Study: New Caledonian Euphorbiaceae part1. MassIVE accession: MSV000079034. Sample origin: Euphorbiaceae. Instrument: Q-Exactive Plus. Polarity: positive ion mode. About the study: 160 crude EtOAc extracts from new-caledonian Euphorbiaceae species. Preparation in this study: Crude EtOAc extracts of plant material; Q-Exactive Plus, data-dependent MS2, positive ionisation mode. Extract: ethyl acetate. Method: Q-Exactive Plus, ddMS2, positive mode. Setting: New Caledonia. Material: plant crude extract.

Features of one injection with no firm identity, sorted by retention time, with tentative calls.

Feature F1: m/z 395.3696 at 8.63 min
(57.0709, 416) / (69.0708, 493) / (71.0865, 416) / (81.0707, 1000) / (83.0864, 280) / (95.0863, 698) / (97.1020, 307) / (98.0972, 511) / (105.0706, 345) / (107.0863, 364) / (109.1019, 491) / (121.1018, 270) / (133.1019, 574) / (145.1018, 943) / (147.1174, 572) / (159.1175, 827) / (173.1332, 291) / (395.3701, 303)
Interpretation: Fragments with one fitting formula: 173.1332 C13H17+, 109.1019 C8H13+, 107.0863 C8H11+, 105.0706 C8H9+, 98.0972 C6H12N+, 97.1020 C7H13+, 95.0863 C7H11+, 83.0864 C6H11+, 81.0707 C6H9+, 71.0865 C5H11+, 69.0708 C5H9+, 57.0709 C4H9+.

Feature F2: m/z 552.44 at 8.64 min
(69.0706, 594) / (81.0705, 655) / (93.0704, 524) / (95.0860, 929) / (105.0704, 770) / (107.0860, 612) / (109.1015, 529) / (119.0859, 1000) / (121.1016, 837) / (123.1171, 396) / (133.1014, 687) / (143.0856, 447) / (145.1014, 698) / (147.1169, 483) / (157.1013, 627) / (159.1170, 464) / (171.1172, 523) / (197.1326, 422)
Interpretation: Fragments with one fitting formula: 171.1172 C13H15+, 157.1013 C12H13+, 143.0856 C11H11+, 123.1171 C9H15+, 119.0859 C9H11+, 109.1015 C8H13+, 107.0860 C8H11+, 105.0704 C8H9+, 95.0860 C7H11+, 93.0704 C7H9+, 81.0705 C6H9+, 69.0706 C5H9+.

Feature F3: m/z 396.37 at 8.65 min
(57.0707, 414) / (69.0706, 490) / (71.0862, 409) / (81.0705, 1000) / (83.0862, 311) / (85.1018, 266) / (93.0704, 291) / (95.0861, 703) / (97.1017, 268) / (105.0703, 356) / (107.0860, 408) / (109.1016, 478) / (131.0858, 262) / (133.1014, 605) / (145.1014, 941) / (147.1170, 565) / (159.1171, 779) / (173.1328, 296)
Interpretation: Likely formula C29H50O2 ([M+H-2H2O]+, ion C29H47+). What was isolated is the M+1 isotope of that ion.

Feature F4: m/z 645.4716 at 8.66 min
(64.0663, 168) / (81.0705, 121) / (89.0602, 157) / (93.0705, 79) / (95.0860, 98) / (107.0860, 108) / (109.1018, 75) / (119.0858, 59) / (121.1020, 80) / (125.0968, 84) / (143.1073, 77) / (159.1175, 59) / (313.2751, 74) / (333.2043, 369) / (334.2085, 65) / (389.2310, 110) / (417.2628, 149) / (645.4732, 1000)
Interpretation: Fragments with one fitting formula: 125.0968 C8H13O+, 119.0858 C9H11+, 109.1018 C8H13+, 107.0860 C8H11+, 95.0860 C7H11+, 93.0705 C7H9+, 89.0602 C4H9O2+, 81.0705 C6H9+.

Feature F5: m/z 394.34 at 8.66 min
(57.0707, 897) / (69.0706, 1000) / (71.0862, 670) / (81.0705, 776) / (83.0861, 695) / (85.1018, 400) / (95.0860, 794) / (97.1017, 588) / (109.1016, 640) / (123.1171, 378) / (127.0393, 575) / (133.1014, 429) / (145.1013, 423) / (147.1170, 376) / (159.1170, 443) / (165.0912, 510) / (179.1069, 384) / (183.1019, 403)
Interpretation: Best ion formula, uncertain: C25H45O3+. What was isolated is the M+1 isotope of that ion.

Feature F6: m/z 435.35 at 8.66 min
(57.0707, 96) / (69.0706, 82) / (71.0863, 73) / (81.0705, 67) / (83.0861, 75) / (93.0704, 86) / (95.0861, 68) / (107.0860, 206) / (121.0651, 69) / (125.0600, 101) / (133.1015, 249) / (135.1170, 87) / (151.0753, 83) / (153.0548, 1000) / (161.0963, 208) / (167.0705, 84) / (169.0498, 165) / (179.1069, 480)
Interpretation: Fragments with one fitting formula: 107.0860 C8H11+, 95.0861 C7H11+, 93.0704 C7H9+, 83.0861 C6H11+, 81.0705 C6H9+, 71.0863 C5H11+, 69.0706 C5H9+, 57.0707 C4H9+.

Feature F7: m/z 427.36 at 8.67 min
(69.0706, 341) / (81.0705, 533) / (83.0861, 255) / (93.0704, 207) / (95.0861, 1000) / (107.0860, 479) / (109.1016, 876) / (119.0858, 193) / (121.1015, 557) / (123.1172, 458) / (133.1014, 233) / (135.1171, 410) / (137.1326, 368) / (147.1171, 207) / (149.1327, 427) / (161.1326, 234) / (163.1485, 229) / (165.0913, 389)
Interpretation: Fragments with one fitting formula: 163.1485 C12H19+, 161.1326 C12H17+, 149.1327 C11H17+, 137.1326 C10H17+, 123.1172 C9H15+, 119.0858 C9H11+, 109.1016 C8H13+, 107.0860 C8H11+, 95.0861 C7H11+, 93.0704 C7H9+, 83.0861 C6H11+, 81.0705 C6H9+, 69.0706 C5H9+.

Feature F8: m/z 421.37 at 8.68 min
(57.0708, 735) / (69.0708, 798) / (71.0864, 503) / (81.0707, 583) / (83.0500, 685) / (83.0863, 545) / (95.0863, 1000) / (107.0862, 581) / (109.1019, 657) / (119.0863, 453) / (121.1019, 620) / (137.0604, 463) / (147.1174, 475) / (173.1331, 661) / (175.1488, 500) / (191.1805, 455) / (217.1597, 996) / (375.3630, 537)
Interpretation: Fragments with one fitting formula: 173.1331 C13H17+, 119.0863 C9H11+, 109.1019 C8H13+, 107.0862 C8H11+, 95.0863 C7H11+, 83.0863 C6H11+, 83.0500 C5H7O+, 81.0707 C6H9+, 71.0864 C5H11+, 69.0708 C5H9+, 57.0708 C4H9+.

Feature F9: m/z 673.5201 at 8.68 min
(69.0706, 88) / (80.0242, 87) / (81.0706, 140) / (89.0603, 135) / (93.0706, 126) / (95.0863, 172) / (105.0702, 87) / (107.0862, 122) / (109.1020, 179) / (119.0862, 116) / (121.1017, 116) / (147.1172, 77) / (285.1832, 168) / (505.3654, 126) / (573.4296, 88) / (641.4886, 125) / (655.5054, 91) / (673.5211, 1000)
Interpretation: Fragments with one fitting formula: 119.0862 C9H11+, 109.1020 C8H13+, 107.0862 C8H11+, 105.0702 C8H9+, 95.0863 C7H11+, 93.0706 C7H9+, 89.0603 C4H9O2+, 81.0706 C6H9+, 69.0706 C5H9+.

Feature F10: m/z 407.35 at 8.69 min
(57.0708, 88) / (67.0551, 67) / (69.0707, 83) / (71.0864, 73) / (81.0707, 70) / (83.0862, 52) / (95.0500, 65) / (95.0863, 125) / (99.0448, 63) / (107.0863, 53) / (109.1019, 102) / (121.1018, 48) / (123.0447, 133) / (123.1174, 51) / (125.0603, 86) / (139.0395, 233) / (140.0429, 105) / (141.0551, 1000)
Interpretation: Fragments with one fitting formula: 123.1174 C9H15+, 109.1019 C8H13+, 107.0863 C8H11+, 99.0448 C5H7O2+, 95.0863 C7H11+, 95.0500 C6H7O+, 83.0862 C6H11+, 81.0707 C6H9+, 71.0864 C5H11+, 69.0707 C5H9+, 67.0551 C5H7+, 57.0708 C4H9+.

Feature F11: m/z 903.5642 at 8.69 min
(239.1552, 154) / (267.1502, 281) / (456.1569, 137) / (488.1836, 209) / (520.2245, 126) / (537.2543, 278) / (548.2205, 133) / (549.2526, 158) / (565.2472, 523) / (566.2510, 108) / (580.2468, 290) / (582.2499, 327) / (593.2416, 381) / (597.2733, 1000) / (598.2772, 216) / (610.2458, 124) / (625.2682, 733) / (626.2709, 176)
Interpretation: No confident match or formula.

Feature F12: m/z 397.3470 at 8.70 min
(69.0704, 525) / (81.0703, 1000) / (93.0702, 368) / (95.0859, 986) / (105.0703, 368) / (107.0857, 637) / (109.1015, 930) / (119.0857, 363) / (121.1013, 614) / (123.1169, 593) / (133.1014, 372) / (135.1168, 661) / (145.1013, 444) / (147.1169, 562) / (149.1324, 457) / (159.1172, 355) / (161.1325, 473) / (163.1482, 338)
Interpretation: Fragments with one fitting formula: 163.1482 C12H19+, 161.1325 C12H17+, 149.1324 C11H17+, 123.1169 C9H15+, 119.0857 C9H11+, 109.1015 C8H13+, 107.0857 C8H11+, 105.0703 C8H9+, 95.0859 C7H11+, 93.0702 C7H9+, 81.0703 C6H9+, 69.0704 C5H9+.

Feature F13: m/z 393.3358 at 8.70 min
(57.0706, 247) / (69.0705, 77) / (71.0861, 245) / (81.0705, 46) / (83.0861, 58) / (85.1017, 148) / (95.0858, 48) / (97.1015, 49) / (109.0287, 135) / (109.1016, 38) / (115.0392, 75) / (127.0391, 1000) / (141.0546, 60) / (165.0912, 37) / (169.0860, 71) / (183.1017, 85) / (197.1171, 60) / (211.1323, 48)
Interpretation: Fragments with one fitting formula: 115.0392 C5H7O3+, 85.1017 C6H13+, 83.0861 C6H11+, 71.0861 C5H11+, 69.0705 C5H9+, 57.0706 C4H9+.

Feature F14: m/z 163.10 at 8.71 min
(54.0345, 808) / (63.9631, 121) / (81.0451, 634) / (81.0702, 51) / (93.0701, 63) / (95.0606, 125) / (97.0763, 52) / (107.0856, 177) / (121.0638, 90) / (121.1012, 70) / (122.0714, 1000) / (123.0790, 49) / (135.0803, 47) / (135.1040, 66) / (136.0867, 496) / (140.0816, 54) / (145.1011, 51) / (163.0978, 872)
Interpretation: Fragments with one fitting formula: 107.0856 C8H11+, 95.0606 C5H7N2+, 93.0701 C7H9+, 81.0451 C4H5N2+, 54.0345 C3H4N+.

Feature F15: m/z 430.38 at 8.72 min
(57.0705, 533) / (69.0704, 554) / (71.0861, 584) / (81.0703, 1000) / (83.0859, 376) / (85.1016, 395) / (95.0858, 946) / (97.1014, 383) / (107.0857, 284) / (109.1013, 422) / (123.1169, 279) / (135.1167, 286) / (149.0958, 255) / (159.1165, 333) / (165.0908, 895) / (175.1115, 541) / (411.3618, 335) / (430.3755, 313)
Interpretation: Fragments with one fitting formula: 123.1169 C9H15+, 109.1013 C8H13+, 107.0857 C8H11+, 97.1014 C7H13+, 95.0858 C7H11+, 85.1016 C6H13+, 83.0859 C6H11+, 81.0703 C6H9+, 71.0861 C5H11+, 69.0704 C5H9+, 57.0705 C4H9+.

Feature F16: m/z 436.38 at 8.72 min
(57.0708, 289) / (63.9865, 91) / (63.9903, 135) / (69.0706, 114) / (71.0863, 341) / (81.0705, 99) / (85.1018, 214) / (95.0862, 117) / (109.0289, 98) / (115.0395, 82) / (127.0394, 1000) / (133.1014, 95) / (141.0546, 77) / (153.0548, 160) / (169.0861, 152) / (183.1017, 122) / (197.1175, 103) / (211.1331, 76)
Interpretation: Fragments with one fitting formula: 115.0395 C5H7O3+, 95.0862 C7H11+, 85.1018 C6H13+, 81.0705 C6H9+, 71.0863 C5H11+, 69.0706 C5H9+, 57.0708 C4H9+.

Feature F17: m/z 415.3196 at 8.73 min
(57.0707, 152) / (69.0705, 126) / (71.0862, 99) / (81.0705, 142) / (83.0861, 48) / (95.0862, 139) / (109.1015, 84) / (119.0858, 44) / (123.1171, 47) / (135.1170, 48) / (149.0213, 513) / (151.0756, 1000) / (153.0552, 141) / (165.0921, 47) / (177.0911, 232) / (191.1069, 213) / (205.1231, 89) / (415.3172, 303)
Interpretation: Fragments with one fitting formula: 109.1015 C8H13+, 95.0862 C7H11+, 81.0705 C6H9+, 71.0862 C5H11+, 69.0705 C5H9+, 57.0707 C4H9+.

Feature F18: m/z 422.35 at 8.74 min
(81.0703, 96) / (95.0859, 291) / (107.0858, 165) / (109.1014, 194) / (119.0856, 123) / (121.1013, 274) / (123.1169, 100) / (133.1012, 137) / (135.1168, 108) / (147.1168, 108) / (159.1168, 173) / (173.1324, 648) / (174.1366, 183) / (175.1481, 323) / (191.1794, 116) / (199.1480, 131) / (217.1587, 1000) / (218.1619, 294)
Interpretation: Best ion formula, uncertain: C30H45O+. What was isolated is the M+1 isotope of that ion.

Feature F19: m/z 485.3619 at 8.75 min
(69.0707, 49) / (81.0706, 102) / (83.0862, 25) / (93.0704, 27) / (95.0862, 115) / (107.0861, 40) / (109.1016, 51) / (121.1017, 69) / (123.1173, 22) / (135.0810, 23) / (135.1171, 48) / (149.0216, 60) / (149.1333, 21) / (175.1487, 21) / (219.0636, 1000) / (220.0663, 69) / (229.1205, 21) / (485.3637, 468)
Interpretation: Fragments with one fitting formula: 109.1016 C8H13+, 95.0862 C7H11+, 81.0706 C6H9+.

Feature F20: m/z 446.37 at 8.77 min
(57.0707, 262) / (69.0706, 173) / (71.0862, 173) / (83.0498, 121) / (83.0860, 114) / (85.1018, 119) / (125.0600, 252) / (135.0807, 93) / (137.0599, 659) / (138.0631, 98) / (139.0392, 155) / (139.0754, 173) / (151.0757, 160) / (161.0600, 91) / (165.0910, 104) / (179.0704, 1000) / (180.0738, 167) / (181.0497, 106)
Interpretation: Best ion formula, uncertain: C29H49O3+. What was isolated is the M+1 isotope of that ion.

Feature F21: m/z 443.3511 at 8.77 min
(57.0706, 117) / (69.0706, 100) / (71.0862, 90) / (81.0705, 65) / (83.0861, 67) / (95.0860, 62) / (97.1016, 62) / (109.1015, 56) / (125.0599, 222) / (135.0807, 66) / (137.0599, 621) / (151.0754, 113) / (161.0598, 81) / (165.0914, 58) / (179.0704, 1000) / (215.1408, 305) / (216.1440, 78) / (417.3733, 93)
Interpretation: Fragments with one fitting formula: 109.1015 C8H13+, 97.1016 C7H13+, 95.0860 C7H11+, 83.0861 C6H11+, 81.0705 C6H9+, 71.0862 C5H11+, 69.0706 C5H9+, 57.0706 C4H9+.

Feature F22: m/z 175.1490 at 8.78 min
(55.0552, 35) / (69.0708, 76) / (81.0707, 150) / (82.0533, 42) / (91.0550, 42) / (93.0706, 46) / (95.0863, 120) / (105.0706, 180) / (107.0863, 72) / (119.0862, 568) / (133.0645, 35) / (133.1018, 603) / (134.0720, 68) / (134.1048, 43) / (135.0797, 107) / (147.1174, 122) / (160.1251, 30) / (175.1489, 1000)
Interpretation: Fragments with one fitting formula: 119.0862 C9H11+, 107.0863 C8H11+, 105.0706 C8H9+, 95.0863 C7H11+, 93.0706 C7H9+, 91.0550 C7H7+, 81.0707 C6H9+, 69.0708 C5H9+, 55.0552 C4H7+.

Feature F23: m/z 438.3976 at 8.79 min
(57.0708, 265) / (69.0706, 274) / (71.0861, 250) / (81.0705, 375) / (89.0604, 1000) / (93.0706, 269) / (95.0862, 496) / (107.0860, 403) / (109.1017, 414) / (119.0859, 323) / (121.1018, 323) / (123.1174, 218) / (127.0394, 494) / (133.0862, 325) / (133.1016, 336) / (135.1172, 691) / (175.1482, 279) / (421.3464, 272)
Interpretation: Fragments with one fitting formula: 123.1174 C9H15+, 119.0859 C9H11+, 109.1017 C8H13+, 107.0860 C8H11+, 95.0862 C7H11+, 93.0706 C7H9+, 89.0604 C4H9O2+, 81.0705 C6H9+, 71.0861 C5H11+, 69.0706 C5H9+, 57.0708 C4H9+.

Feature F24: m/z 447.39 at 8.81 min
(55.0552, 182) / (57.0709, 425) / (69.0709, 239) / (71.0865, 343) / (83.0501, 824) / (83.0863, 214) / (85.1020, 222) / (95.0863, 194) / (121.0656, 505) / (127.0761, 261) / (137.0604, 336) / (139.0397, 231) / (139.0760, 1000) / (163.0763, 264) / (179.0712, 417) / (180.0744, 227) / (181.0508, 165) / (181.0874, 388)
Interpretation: Fragments with one fitting formula: 139.0397 C7H7O3+, 127.0761 C7H11O2+, 121.0656 C8H9O+, 95.0863 C7H11+, 85.1020 C6H13+, 83.0863 C6H11+, 83.0501 C5H7O+, 71.0865 C5H11+, 69.0709 C5H9+, 57.0709 C4H9+, 55.0552 C4H7+.

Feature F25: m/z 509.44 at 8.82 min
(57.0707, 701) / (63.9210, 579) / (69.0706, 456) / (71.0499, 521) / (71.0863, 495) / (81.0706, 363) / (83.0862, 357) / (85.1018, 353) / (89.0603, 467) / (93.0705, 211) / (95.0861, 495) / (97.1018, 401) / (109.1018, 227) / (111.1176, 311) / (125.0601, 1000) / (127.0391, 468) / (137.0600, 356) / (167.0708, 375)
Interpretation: Best ion formula, uncertain: C31H58NO4+. What was isolated is the M+1 isotope of that ion.
